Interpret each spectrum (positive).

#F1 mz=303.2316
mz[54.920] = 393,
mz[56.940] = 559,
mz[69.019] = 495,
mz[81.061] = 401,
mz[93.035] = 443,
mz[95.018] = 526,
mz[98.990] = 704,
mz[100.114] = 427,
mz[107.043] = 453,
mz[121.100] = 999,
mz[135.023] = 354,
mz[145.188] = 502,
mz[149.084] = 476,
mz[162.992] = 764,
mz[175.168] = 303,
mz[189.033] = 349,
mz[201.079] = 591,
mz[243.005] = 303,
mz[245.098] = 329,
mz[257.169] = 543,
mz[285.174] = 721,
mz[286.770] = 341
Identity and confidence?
Ion formula probably C20H31O2+. Much of the strong signal is not assigned to this ion. RT 2704 s.

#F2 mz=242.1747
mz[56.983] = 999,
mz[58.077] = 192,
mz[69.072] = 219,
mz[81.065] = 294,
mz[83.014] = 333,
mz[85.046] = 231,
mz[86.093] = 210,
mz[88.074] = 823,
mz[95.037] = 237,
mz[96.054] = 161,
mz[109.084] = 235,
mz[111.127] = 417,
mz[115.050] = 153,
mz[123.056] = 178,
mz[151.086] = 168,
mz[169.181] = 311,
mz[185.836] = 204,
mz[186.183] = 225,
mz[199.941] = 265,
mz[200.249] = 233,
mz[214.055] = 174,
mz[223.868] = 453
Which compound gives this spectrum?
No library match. No formula scored well. RT 2704 s.

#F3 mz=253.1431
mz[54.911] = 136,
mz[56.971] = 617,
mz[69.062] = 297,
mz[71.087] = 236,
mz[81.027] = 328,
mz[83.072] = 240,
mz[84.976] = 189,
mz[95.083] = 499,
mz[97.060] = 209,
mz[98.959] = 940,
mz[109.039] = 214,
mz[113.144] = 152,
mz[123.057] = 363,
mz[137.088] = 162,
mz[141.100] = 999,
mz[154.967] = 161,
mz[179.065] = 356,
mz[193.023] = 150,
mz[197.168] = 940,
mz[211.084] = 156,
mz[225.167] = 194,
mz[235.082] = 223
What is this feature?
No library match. No formula scored well. RT 2704 s.

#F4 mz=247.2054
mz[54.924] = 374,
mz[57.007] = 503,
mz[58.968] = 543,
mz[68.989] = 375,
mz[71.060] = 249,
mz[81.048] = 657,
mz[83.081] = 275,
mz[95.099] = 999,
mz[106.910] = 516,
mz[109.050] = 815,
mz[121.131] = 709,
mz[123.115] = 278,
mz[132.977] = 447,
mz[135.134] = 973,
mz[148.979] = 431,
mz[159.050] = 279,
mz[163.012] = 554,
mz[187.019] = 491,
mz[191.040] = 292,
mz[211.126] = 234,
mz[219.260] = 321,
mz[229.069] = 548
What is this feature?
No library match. No formula scored well. RT 2704 s.

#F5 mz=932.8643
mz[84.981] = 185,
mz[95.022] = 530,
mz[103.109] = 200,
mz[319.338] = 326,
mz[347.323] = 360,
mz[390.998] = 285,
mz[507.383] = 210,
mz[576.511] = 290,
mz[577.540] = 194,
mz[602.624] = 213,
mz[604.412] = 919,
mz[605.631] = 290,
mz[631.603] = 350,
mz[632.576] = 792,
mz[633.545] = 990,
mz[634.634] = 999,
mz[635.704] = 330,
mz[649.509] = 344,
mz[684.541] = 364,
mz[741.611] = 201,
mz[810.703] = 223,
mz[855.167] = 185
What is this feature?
Fragments: 635.704 C44H91O+, 633.545 C40H73O5+. Ion formula probably C59H114NO6+. RT 2707 s.

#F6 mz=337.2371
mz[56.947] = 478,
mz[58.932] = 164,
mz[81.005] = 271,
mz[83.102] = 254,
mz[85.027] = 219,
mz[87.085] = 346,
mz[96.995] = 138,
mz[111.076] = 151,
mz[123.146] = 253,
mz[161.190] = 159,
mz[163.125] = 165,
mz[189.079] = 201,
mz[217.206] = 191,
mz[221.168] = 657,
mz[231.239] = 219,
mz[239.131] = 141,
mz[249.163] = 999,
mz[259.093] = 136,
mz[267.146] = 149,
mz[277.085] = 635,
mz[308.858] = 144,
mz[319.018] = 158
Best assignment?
Ion formula probably C20H33O4+. Much of the strong signal is not assigned to this ion. RT 2707 s.

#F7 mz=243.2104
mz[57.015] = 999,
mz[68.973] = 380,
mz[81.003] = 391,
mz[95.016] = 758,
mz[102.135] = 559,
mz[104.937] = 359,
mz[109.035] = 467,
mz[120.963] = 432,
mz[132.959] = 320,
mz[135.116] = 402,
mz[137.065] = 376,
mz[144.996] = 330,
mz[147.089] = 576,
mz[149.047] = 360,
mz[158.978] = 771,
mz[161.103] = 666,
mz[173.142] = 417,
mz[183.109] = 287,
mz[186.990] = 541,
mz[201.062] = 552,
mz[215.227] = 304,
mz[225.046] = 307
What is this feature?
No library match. No formula scored well. RT 2707 s.

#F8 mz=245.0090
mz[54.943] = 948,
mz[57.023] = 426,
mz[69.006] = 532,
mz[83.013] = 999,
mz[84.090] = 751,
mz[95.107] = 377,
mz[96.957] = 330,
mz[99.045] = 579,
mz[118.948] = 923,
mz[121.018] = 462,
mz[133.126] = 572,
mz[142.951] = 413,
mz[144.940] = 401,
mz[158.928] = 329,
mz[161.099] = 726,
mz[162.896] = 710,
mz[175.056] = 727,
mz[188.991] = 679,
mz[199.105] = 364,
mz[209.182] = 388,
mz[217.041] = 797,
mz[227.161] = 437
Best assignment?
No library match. No formula scored well. RT 2707 s.

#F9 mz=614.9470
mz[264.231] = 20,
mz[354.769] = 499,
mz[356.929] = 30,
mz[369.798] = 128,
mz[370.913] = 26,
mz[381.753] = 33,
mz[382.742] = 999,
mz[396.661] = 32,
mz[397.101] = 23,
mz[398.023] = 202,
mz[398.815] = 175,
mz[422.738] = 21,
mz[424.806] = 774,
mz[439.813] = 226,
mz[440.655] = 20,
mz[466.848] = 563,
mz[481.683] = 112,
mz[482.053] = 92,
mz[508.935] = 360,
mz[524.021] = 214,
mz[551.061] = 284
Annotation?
Likely inorganic or metal-containing ion. RT 2707 s.

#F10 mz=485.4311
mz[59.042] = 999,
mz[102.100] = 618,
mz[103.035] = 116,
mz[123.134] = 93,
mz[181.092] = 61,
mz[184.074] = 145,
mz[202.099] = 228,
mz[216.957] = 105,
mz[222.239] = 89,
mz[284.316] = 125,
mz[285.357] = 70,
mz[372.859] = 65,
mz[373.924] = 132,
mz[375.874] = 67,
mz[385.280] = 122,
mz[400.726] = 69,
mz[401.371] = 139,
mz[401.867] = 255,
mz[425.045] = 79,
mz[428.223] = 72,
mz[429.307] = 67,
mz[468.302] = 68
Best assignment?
Ion formula probably C28H57N2O4+. Another ion of the same compound would help confirm this. Much of the strong signal is not assigned to this ion. RT 2709 s.

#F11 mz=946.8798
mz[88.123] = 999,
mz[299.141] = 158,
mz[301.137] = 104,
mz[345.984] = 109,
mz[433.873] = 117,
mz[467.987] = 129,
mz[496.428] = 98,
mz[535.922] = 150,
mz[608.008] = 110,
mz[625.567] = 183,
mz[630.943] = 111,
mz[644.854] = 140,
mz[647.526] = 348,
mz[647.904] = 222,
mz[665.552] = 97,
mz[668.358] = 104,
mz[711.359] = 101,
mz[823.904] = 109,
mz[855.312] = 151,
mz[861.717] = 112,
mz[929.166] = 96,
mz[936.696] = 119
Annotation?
Ion formula probably C60H116NO6+. Much of the strong signal is not assigned to this ion. RT 2709 s.

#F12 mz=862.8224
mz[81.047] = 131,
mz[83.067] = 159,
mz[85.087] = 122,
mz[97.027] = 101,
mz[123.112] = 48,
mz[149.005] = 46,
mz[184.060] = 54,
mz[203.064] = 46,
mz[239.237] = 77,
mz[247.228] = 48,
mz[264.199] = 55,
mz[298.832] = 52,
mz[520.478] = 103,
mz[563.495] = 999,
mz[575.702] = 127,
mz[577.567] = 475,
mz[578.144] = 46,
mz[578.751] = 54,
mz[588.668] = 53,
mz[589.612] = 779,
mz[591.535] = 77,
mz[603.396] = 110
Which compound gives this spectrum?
Fragments: 591.535 C38H71O4+, 239.237 C16H31O+, 184.060 C8H10NO4+. Ion formula probably C55H108NO5+. RT 2709 s.

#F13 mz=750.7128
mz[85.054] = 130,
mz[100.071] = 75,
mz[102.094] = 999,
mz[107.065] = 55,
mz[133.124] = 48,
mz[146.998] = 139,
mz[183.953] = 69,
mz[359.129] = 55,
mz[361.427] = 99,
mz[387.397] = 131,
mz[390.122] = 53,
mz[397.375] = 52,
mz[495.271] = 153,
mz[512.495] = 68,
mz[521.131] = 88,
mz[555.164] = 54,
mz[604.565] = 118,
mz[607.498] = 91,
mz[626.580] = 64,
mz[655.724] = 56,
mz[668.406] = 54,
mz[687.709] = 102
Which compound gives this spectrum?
C51H92NO2+; most likely C51H88O2 as [M+NH4]+. No structure assigned. Much of the strong signal is not assigned to this ion. RT 2710 s.

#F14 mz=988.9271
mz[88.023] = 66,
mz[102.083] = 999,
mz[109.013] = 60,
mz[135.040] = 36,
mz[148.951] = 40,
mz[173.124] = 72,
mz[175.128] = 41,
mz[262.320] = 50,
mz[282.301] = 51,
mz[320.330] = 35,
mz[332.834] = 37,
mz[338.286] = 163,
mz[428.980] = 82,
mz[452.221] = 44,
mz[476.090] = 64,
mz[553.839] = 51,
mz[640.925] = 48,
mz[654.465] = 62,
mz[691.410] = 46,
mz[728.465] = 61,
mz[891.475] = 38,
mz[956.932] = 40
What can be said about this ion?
Ion formula probably C63H122NO6+. Much of the strong signal is not assigned to this ion. RT 2710 s.

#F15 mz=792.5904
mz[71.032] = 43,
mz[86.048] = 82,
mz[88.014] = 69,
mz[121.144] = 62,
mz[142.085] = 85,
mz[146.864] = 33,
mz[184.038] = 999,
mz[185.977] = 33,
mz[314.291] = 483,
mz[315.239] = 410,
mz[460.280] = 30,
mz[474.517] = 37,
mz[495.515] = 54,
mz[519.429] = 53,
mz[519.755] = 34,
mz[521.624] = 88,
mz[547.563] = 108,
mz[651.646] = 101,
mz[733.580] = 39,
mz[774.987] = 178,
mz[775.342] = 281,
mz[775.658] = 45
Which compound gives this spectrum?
Assigned ions: 184.038 C11H6NO2+, 142.085 C7H12NO2+. Likely the lipid PC 38:4 (C46H84NO8P, [M+H-H2O]+). RT 2710 s.

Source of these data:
Organism: Homo sapiens
Acquired on: Orbitrap Eclipse
This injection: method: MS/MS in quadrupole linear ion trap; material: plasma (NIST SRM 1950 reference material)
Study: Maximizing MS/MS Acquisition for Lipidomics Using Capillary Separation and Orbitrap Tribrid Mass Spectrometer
Tags: lipidomics, nanoLC, tribrid instrument
